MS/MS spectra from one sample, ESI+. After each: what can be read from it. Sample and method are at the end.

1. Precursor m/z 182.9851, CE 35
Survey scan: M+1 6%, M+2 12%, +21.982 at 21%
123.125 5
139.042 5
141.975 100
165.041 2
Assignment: Likely inorganic or metal-containing ion. (p = 0.65). tR 21.2 min.

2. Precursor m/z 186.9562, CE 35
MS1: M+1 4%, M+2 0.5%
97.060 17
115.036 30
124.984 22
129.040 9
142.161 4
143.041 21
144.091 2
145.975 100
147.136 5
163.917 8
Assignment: Likely inorganic or metal-containing ion. This scan alone may not settle the call. (p = 0.78). tR 21.2 min.

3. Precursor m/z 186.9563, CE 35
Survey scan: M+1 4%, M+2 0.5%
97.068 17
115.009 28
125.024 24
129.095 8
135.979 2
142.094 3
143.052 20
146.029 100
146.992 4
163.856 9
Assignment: Likely inorganic or metal-containing ion. This scan alone may not settle the call. (p = 0.78). tR 21.3 min.

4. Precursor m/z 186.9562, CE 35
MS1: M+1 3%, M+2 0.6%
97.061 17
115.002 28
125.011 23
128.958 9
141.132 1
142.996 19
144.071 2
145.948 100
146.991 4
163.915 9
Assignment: Likely inorganic or metal-containing ion. This scan alone may not settle the call. (p = 0.78). tR 21.3 min.

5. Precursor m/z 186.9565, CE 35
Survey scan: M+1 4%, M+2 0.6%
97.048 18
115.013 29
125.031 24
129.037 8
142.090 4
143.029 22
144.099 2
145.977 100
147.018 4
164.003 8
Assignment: Likely inorganic or metal-containing ion. This scan alone may not settle the call. (p = 0.78). tR 21.3 min.

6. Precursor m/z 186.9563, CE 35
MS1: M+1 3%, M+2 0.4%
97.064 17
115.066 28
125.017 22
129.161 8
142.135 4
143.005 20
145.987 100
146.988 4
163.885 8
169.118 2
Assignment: Likely inorganic or metal-containing ion. This scan alone may not settle the call. (p = 0.78). tR 21.4 min.

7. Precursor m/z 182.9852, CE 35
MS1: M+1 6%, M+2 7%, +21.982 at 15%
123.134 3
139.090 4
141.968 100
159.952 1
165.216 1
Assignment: Likely inorganic or metal-containing ion. (p = 0.65). tR 21.4 min.

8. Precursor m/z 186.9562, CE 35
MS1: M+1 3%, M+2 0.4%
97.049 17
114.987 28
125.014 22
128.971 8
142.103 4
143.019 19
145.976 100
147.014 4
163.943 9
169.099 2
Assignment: Likely inorganic or metal-containing ion. This scan alone may not settle the call. (p = 0.78). tR 21.4 min.

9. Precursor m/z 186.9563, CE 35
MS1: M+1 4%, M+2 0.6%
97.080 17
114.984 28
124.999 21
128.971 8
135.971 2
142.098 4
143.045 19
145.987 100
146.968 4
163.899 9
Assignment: Likely inorganic or metal-containing ion. This scan alone may not settle the call. (p = 0.78). tR 21.5 min.

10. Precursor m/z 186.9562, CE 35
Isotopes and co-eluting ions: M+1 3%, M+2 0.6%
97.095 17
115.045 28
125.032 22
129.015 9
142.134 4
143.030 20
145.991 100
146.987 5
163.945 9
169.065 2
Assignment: Likely inorganic or metal-containing ion. This scan alone may not settle the call. (p = 0.78). tR 21.5 min.

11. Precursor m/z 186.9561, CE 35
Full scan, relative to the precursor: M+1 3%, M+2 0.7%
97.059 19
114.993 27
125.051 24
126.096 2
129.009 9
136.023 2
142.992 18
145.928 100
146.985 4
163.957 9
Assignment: Likely inorganic or metal-containing ion. This scan alone may not settle the call. (p = 0.78). tR 21.5 min.

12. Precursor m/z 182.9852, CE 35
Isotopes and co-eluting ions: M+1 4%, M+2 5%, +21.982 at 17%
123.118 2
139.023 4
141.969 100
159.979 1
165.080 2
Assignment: Likely inorganic or metal-containing ion. (p = 0.65). tR 21.8 min.

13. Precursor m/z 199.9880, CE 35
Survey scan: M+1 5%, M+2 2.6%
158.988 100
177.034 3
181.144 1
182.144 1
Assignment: Likely inorganic or metal-containing ion. (p = 0.65). tR 21.8 min.

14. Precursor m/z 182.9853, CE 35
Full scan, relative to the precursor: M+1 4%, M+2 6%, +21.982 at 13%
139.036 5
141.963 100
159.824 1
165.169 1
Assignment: Likely inorganic or metal-containing ion. (p = 0.65). tR 21.9 min.

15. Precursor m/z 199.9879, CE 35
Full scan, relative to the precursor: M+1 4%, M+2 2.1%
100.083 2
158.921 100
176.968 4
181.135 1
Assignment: Likely inorganic or metal-containing ion. (p = 0.65). tR 21.9 min.

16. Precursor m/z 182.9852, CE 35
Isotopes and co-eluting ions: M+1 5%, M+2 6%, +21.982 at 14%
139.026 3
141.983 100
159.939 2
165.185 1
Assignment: Likely inorganic or metal-containing ion. (p = 0.65). tR 21.9 min.

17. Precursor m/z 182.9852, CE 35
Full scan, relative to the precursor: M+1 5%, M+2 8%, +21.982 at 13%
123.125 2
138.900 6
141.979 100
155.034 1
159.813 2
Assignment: Likely inorganic or metal-containing ion. (p = 0.65). tR 22.6 min.

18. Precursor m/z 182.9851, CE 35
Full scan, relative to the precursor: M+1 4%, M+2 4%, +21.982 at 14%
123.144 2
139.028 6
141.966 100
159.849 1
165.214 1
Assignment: Likely inorganic or metal-containing ion. (p = 0.65). tR 22.6 min.

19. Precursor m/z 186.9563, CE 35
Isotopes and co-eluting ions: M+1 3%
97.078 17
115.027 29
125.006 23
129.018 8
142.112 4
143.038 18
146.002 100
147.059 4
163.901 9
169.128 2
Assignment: Likely inorganic or metal-containing ion. This scan alone may not settle the call. (p = 0.78). tR 22.7 min.

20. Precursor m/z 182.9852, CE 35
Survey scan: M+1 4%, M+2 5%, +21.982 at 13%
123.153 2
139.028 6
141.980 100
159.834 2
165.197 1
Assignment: Likely inorganic or metal-containing ion. (p = 0.65). tR 22.7 min.

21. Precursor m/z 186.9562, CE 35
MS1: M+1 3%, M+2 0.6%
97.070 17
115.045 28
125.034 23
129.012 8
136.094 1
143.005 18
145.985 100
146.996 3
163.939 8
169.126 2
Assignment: Likely inorganic or metal-containing ion. This scan alone may not settle the call. (p = 0.78). tR 22.7 min.

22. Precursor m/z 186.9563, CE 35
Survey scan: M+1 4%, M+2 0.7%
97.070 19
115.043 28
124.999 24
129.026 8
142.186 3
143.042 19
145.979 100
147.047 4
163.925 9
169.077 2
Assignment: Likely inorganic or metal-containing ion. This scan alone may not settle the call. (p = 0.78). tR 22.8 min.

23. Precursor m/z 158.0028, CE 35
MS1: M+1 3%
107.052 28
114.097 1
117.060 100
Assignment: Likely inorganic or metal-containing ion. This scan alone may not settle the call. (p = 0.78). tR 22.8 min.

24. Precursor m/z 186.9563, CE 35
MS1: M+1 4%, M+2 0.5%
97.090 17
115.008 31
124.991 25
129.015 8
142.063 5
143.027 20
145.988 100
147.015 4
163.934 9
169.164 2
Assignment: Likely inorganic or metal-containing ion. This scan alone may not settle the call. (p = 0.78). tR 22.8 min.

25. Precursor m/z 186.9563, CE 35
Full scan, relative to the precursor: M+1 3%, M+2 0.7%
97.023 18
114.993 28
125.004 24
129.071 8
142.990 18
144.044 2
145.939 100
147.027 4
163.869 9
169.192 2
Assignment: Likely inorganic or metal-containing ion. This scan alone may not settle the call. (p = 0.78). tR 22.9 min.

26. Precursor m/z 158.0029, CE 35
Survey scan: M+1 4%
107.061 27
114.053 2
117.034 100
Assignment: Likely inorganic or metal-containing ion. This scan alone may not settle the call. (p = 0.78). tR 22.9 min.

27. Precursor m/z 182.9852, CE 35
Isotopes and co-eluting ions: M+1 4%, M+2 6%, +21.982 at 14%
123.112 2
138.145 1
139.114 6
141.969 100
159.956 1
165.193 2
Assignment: Likely inorganic or metal-containing ion. (p = 0.65). tR 22.9 min.

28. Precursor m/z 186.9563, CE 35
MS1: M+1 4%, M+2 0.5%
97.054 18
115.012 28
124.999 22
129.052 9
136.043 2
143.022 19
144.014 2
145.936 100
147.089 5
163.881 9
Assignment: Likely inorganic or metal-containing ion. This scan alone may not settle the call. (p = 0.78). tR 22.9 min.

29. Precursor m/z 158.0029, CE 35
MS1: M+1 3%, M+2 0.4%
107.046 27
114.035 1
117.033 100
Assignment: Likely inorganic or metal-containing ion. This scan alone may not settle the call. (p = 0.78). tR 22.9 min.

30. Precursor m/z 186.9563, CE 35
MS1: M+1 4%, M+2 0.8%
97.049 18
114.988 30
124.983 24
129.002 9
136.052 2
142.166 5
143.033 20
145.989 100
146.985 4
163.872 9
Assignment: Likely inorganic or metal-containing ion. This scan alone may not settle the call. (p = 0.78). tR 23.0 min.

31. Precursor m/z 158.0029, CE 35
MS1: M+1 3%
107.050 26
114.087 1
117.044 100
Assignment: Likely inorganic or metal-containing ion. This scan alone may not settle the call. (p = 0.78). tR 23.0 min.

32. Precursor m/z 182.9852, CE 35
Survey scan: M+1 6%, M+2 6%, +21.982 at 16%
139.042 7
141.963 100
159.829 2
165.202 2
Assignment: Likely inorganic or metal-containing ion. (p = 0.65). tR 23.0 min.

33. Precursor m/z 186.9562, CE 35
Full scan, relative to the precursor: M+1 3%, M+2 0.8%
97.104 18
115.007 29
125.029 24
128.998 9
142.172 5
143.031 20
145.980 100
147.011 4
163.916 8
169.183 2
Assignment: Likely inorganic or metal-containing ion. This scan alone may not settle the call. (p = 0.78). tR 23.0 min.

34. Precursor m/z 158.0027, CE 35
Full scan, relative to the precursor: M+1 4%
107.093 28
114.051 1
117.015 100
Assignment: Likely inorganic or metal-containing ion. This scan alone may not settle the call. (p = 0.78). tR 23.0 min.

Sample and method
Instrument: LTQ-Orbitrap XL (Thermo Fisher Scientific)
This injection: blank or medium control
Dataset: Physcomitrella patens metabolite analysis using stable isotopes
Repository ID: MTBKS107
